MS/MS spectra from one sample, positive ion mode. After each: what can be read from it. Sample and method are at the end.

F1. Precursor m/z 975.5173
457.3695	100
439.3574	82	C30H47O2+
421.3474	47	C30H45O+
163.0596	30	C6H11O5+
458.3711	28
440.3601	24
145.0497	18	C6H9O4+
141.0180	18	C6H5O4+
169.0475	17
189.1621	14
422.3540	14	C30H46O+•
159.0288	13	C6H7O5+
615.3918	11	C29H59O13+
193.1580	10	C13H21O+
109.0280	9	C6H5O2+
752.3144	9
177.0403	9
205.1595	9
399.3218	9
633.4022	8	C29H61O14+
339.0929	8	C12H19O11+
597.3840	8	C29H57O12+
219.1725	8
616.3936	7
263.2003	7	C17H27O2+
233.1912	7
381.3152	7	C27H41O+
651.4092	7	C36H59O10+
ID: C48H79O20+; most likely C48H78O20 as [M+H]+. No structure assigned. (p = 0.95). Observed at 297 s.

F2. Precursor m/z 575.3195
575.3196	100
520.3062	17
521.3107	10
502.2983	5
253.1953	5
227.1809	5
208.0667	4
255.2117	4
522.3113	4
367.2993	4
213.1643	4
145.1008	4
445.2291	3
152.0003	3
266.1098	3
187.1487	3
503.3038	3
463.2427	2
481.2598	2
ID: Tentative composition C30H48NaO9+. Another ion of the same compound would help confirm this. Observed at 298 s.

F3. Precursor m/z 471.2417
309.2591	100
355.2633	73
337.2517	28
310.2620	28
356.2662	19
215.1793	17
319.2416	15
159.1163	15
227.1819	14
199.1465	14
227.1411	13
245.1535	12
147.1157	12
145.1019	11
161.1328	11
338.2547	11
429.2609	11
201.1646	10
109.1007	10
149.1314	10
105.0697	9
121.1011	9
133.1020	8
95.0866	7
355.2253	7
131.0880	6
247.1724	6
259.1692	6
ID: Tentative composition C24H39O7S+. Another ion of the same compound would help confirm this. Observed at 301 s.

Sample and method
Sample origin: Acinonyx jubatus
Acquired on: maXis
Method: C18 positive ESI maXis
Time: DAY 173
Health: healthy
Material: feces
Dataset: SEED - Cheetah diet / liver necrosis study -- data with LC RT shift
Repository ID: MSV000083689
